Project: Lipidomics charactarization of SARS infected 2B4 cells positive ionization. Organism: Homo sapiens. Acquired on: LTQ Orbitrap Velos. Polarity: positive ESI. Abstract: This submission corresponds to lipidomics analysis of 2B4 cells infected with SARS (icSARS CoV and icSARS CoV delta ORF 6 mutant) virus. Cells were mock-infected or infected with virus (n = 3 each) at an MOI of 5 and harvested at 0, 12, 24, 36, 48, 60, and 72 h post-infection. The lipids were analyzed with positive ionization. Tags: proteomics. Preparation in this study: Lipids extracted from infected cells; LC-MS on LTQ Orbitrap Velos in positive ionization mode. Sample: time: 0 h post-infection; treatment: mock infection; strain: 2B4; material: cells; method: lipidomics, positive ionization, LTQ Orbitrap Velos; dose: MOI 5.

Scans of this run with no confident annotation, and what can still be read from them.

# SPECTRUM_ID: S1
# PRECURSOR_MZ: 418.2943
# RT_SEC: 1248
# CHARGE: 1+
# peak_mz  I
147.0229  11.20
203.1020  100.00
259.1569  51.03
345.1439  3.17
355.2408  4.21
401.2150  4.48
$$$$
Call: Ion formula probably C25H40NO4+. This scan alone may not settle the call. Some main peaks are unassigned, so the spectrum may be mixed.

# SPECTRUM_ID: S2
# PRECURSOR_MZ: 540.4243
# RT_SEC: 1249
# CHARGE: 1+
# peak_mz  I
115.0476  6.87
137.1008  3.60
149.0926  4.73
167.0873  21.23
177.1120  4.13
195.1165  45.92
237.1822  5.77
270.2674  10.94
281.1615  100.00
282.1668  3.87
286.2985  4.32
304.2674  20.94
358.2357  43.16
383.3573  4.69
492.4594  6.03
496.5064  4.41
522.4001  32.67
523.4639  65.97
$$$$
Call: Ion formula probably C31H58NO6+. Confidence 0.55.
Peak formulas, by exact mass: 281.1615 C15H23NO4+• | 195.1165 C15H15+

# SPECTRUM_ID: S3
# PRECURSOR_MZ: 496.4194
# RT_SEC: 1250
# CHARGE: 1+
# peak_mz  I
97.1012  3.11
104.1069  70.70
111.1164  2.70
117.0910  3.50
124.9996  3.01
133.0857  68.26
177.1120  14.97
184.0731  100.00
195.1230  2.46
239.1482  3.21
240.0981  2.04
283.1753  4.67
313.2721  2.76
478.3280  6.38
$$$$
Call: Fragments with one fitting formula: 133.0857 C6H13O3+, 104.1069 C5H14NO+. Formula: undetermined. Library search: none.

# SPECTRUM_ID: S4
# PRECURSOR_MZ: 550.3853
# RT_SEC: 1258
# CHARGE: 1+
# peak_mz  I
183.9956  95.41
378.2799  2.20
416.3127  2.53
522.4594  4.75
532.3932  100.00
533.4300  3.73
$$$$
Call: Ion formula probably C28H57NO7P+. This scan alone may not settle the call.

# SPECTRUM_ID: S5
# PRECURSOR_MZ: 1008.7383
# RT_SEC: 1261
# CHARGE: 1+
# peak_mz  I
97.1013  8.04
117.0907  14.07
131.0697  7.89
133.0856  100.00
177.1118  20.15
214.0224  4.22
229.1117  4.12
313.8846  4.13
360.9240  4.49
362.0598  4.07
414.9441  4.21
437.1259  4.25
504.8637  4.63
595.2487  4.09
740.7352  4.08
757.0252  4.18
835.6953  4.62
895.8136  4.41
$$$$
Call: Likely formula C50H102O18 ([M+NH4]+, ion C50H106NO18+). Confidence 0.87.
Peak formulas, by exact mass: 177.1118 C8H17O4+ | 133.0856 C6H13O3+ | 131.0697 C6H11O3+ | 117.0907 C6H13O2+ | 97.1013 C7H13+
Chance of each structure for C50H102O18 [M+NH4]+: 52% CCCCCCCCCCCCCCCCOCCOCCOCCOCCOCCOCCOCCOCCOCCOCCOCCOCCOCCOCCOCCOCCOCCO | 48% something else

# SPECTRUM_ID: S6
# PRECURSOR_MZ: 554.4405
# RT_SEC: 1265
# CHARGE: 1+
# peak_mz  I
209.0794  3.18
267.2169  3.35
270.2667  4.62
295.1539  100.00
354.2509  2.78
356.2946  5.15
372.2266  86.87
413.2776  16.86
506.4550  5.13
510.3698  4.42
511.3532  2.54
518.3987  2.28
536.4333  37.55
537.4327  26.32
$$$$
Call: Composition C32H60NO6+; not identified further. This scan alone may not settle the call.

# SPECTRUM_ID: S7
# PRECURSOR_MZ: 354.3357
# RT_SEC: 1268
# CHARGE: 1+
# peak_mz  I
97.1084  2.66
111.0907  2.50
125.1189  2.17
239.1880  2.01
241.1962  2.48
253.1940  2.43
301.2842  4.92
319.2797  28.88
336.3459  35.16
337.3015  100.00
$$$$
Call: Ion formula probably C22H44NO2+. This scan alone may not settle the call. Some main peaks are unassigned, so the spectrum may be mixed.

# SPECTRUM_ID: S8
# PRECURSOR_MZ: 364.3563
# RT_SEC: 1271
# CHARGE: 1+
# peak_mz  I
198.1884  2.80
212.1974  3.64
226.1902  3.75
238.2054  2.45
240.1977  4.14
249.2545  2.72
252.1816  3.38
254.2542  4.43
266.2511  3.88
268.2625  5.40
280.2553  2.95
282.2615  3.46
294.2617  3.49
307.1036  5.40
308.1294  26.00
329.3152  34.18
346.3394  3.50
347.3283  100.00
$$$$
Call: Composition C24H46NO+; not identified further. This scan alone may not settle the call.

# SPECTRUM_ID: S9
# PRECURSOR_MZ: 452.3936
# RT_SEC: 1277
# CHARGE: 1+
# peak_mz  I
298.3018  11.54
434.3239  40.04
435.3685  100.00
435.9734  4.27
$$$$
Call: [M+NH4]+ of C24H50O6; a weak lead is CCCCCCCCCCCCCCOCCOCCOCCOCCOCCO or something close to it. This scan alone may not settle the call. Confidence 0.61.
Peak formulas, by exact mass: 435.3685 C24H51O6+
Chance of each structure for C24H50O6 [M+NH4]+: 61% CCCCCCCCCCCCCCOCCOCCOCCOCCOCCO | 39% something else

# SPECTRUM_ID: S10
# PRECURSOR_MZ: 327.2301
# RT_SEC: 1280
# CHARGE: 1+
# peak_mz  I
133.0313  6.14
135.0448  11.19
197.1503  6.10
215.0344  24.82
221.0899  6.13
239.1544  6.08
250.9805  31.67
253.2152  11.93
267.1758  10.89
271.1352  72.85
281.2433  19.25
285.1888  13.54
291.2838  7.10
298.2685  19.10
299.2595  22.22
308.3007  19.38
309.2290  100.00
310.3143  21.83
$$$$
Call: Ion formula probably C22H31O2+. This scan alone may not settle the call. Some main peaks are unassigned, so the spectrum may be mixed.

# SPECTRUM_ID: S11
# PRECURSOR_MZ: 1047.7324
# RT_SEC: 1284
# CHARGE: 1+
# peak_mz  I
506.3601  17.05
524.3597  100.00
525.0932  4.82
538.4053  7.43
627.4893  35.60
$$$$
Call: Composition C52H109N2O14P2+; not identified further. This scan alone may not settle the call. Some main peaks are unassigned, so the spectrum may be mixed.

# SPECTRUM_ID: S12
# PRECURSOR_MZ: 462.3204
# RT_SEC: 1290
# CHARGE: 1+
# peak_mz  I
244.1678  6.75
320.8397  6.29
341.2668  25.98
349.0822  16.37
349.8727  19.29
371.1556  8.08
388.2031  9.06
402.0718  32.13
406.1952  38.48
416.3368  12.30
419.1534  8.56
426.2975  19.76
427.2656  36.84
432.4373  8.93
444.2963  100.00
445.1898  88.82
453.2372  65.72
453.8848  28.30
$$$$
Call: Ion formula probably C27H44NO5+. This scan alone may not settle the call. Some main peaks are unassigned, so the spectrum may be mixed.

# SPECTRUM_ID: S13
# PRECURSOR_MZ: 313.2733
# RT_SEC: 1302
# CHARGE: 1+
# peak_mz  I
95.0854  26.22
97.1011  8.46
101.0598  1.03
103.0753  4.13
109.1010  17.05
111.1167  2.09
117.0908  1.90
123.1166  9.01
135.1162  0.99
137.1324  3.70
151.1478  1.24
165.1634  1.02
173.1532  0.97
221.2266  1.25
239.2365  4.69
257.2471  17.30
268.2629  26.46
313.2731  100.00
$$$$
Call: Composition C19H37O3+; not identified further. Confidence 1.00.
Peak formulas, by exact mass: 313.2731 C19H37O3+ precursor | 257.2471 C16H33O2+ | 239.2365 C16H31O+ | 221.2266 C16H29+ | 151.1478 C11H19+ | 137.1324 C10H17+ | 123.1166 C9H15+ | 117.0908 C6H13O2+ | 111.1167 C8H15+ | 109.1010 C8H13+ | 103.0753 C5H11O2+ | 97.1011 C7H13+ | 95.0854 C7H11+

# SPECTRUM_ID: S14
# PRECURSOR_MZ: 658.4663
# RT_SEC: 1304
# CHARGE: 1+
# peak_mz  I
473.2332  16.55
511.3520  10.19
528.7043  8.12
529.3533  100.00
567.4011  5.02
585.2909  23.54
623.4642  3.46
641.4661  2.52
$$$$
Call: Likely formula C39H60O7 ([M+NH4]+, ion C39H64NO7+). Class: Benzene and substituted derivatives. This scan alone may not settle the call. Confidence 0.86.
Peak formulas, by exact mass: 529.3533 C32H49O6+
Chance of each structure for C39H60O7 [M+NH4]+: 13% CC(CO)(COC(=O)CCc1cc(C(C)(C)C)c(O)c(C(C)(C)C)c1)COC(=O)CCc1cc(C(C)(C)C)c(O)c(C(C)(C)C)c1 (in silico) | 87% something else

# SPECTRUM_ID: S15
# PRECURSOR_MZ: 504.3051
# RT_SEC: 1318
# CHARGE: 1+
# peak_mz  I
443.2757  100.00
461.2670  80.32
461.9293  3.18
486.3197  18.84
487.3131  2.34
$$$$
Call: A weak lead: LPE 18:0, C23H48NO7P, [M+Na]+. Confidence 0.51.

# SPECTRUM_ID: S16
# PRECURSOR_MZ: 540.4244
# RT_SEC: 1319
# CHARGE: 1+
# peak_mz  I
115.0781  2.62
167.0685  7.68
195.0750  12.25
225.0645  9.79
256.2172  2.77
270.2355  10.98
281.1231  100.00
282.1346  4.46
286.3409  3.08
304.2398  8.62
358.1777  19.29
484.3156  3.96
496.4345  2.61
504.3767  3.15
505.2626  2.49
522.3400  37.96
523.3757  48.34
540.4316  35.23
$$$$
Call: Ion formula probably C31H58NO6+.

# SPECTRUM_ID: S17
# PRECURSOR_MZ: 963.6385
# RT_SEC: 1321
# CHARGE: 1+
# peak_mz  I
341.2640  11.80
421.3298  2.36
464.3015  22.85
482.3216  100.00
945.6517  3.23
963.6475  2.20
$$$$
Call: Composition C46H97N2O14P2+; not identified further. This scan alone may not settle the call. Confidence 0.95.
Peak formulas, by exact mass: 963.6475 C46H97N2O14P2+ precursor | 464.3015 C26H42NO6+

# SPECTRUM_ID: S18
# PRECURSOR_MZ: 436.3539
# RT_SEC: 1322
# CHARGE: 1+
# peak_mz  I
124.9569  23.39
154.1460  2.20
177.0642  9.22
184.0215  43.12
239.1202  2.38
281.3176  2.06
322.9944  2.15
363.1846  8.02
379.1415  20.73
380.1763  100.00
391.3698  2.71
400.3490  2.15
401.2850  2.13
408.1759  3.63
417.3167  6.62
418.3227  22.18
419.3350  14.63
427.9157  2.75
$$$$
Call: Ion formula probably C23H51NO4P+. This scan alone may not settle the call.

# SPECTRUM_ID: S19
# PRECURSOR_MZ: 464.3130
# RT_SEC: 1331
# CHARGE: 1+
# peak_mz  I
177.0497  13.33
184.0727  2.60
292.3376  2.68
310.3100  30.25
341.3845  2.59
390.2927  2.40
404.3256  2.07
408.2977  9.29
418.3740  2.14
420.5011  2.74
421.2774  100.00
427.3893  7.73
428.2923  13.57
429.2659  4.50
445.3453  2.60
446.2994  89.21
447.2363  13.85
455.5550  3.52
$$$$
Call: Composition C23H47NO6P+; not identified further. This scan alone may not settle the call.

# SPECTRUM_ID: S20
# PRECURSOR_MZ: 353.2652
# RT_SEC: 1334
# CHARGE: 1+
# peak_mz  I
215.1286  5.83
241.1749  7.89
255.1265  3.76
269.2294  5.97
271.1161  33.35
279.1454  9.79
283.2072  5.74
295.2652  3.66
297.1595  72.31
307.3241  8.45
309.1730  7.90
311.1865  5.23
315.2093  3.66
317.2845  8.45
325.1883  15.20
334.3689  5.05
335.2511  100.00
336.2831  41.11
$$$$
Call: Composition C19H38NaO4+; not identified further. Another ion of the same compound would help confirm this. Some main peaks are unassigned, so the spectrum may be mixed.

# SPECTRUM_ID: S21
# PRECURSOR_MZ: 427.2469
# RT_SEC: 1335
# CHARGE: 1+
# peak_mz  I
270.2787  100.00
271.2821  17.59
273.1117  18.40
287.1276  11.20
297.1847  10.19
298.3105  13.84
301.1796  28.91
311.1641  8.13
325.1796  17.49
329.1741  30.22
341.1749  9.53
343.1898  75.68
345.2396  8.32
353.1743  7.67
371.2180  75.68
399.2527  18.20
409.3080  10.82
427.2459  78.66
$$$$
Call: Likely formula C26H34O5 ([M+H]+, ion C26H35O5+).

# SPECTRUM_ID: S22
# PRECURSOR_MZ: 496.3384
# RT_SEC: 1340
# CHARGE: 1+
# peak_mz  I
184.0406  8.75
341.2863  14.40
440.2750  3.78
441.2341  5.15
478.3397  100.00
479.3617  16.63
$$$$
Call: Composition C24H51NO7P+; not identified further. This scan alone may not settle the call. Some main peaks are unassigned, so the spectrum may be mixed.

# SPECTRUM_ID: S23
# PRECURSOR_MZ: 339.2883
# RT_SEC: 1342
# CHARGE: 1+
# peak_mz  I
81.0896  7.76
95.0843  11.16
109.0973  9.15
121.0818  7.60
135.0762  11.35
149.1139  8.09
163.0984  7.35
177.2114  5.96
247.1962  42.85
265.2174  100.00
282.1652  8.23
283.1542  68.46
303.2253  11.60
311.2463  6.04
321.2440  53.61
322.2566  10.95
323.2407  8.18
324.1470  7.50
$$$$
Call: Ion formula probably C21H39O3+. This scan alone may not settle the call. Some main peaks are unassigned, so the spectrum may be mixed.

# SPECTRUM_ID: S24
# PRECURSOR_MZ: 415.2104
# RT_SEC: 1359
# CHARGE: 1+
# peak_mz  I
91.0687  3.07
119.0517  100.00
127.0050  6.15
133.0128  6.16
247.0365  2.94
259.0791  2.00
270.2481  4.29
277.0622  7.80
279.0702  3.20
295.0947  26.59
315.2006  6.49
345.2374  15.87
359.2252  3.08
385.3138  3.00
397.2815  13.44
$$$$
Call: Ion formula probably C24H31O6+. This scan alone may not settle the call. Some main peaks are unassigned, so the spectrum may be mixed.

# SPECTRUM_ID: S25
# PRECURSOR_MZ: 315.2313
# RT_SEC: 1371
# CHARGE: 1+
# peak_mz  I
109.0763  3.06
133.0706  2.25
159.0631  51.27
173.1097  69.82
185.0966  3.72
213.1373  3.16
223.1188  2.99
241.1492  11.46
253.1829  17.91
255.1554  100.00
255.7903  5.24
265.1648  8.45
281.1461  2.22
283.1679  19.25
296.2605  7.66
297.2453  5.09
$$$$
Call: Composition C21H31O2+; not identified further. This scan alone may not settle the call. Some main peaks are unassigned, so the spectrum may be mixed.
